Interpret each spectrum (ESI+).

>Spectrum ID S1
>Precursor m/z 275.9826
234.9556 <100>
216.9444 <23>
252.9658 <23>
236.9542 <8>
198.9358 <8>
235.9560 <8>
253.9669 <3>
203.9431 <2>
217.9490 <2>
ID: Likely inorganic or metal-containing ion. tR 170 s.

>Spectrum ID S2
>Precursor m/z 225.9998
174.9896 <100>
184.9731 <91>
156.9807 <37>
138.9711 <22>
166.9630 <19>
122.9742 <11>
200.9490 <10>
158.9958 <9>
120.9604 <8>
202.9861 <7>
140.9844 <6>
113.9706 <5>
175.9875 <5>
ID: Likely inorganic or metal-containing ion. tR 173 s.

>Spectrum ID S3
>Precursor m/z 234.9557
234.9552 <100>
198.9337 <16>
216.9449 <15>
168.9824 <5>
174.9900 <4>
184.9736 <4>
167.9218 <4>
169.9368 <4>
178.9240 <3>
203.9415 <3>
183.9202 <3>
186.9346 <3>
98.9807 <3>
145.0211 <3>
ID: Likely inorganic or metal-containing ion. tR 178 s.

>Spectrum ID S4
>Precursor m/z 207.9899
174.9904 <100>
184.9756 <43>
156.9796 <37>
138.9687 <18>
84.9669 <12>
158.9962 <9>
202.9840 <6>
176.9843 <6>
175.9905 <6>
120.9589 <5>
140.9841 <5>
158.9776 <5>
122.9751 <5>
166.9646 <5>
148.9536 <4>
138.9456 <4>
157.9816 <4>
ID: Likely inorganic or metal-containing ion. tR 185 s.

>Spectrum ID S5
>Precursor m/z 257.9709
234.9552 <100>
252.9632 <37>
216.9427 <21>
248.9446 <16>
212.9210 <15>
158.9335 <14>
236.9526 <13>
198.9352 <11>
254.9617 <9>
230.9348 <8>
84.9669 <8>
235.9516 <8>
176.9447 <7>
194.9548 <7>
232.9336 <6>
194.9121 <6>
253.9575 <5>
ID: Likely inorganic or metal-containing ion. tR 193 s.

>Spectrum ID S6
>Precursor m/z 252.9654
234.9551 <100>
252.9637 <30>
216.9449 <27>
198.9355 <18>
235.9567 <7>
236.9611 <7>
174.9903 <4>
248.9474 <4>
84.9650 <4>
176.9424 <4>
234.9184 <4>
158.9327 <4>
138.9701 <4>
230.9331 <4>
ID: Likely inorganic or metal-containing ion. tR 197 s.

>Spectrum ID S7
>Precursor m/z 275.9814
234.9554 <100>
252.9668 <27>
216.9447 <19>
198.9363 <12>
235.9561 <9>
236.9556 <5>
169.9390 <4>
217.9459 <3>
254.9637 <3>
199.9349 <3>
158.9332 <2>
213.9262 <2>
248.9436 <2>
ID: Likely inorganic or metal-containing ion. tR 203 s.

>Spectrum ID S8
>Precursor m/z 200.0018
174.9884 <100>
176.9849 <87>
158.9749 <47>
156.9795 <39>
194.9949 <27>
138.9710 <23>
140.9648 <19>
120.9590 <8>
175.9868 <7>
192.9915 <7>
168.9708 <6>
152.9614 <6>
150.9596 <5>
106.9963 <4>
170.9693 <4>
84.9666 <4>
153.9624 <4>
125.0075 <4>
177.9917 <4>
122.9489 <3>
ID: Likely inorganic or metal-containing ion. tR 204 s.

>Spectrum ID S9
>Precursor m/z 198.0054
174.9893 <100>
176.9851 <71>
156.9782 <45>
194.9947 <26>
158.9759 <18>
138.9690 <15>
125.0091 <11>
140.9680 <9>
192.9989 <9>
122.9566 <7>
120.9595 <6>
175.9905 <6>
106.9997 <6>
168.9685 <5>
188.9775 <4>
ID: Likely inorganic or metal-containing ion. tR 206 s.

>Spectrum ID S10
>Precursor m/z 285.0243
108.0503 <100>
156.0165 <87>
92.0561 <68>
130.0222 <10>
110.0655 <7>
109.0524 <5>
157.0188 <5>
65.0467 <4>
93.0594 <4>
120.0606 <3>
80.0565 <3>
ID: Ion formula probably C10H10ClN4O2S+. This scan alone may not settle the call. Some main peaks are unassigned, so the spectrum may be mixed. tR 207 s.

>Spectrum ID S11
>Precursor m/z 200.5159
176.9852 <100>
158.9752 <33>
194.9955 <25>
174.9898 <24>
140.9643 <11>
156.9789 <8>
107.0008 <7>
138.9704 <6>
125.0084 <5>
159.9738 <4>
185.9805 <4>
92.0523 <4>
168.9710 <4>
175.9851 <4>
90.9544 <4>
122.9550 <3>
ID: Likely inorganic or metal-containing ion. tR 209 s.

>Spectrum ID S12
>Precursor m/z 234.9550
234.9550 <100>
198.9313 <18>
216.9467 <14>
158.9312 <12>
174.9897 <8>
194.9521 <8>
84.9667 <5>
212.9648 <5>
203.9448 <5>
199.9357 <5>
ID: Likely inorganic or metal-containing ion. This scan alone may not settle the call. tR 209 s.

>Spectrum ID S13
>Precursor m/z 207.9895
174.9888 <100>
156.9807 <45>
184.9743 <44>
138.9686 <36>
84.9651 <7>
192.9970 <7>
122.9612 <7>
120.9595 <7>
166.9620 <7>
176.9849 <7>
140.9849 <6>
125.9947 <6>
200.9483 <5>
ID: Likely inorganic or metal-containing ion. tR 214 s.

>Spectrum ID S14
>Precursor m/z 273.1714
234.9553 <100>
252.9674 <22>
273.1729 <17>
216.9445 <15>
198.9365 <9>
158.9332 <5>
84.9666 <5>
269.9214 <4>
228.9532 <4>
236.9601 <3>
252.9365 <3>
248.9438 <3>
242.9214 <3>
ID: Likely inorganic or metal-containing ion. tR 218 s.

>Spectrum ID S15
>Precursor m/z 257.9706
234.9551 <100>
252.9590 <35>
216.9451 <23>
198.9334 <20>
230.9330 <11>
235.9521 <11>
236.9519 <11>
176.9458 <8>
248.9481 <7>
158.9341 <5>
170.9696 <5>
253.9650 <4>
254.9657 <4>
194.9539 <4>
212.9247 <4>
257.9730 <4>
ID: Likely inorganic or metal-containing ion. tR 224 s.

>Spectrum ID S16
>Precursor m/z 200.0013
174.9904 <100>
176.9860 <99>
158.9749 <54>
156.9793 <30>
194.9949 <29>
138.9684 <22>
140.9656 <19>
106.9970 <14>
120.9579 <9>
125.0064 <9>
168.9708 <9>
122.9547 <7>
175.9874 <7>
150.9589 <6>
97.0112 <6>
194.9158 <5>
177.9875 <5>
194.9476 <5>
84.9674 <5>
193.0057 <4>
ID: Likely inorganic or metal-containing ion. tR 246 s.

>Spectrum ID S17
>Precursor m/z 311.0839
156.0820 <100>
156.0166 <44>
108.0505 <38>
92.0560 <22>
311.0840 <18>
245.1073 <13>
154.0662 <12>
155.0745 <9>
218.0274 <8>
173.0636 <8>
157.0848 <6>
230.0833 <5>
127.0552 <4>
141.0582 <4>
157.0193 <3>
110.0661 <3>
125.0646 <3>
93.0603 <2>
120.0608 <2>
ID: Assigned ions: 218.0274 C11H8NO2S+, 173.0636 C8H13O2S+, 156.0820 C11H10N+, 127.0552 C10H7+. [M+H]+ of C12H14N4O4S; best candidate, uncertain: Sulfadimethoxine, COc1cc(NS(=O)(=O)c2ccc(N)cc2)nc(OC)n1. Class: Benzene and substituted derivatives. tR 248 s.
Structure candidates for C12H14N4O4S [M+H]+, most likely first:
- Sulfadimethoxine, COc1cc(NS(=O)(=O)c2ccc(N)cc2)nc(OC)n1 0.63
- Sulfadoxine, COc1ncnc(NS(=O)(=O)c2ccc(N)cc2)c1OC 0.16
- sulphamoprine, COc1cc(OC)nc(NS(=O)(=O)c2ccc(N)cc2)n1 0.14
- none of these 0.07

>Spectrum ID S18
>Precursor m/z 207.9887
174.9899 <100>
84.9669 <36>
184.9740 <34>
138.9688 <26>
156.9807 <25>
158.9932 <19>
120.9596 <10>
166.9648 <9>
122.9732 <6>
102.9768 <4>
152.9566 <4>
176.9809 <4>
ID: Likely inorganic or metal-containing ion. tR 258 s.

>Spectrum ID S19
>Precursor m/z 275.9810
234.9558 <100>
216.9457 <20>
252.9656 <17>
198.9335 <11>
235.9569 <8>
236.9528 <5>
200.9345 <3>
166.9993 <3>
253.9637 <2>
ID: Likely inorganic or metal-containing ion. tR 265 s.

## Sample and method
Acquired on: impact
Method: LC-MS C18 positive ESI, maXis Impact
Run type: blank
Accession: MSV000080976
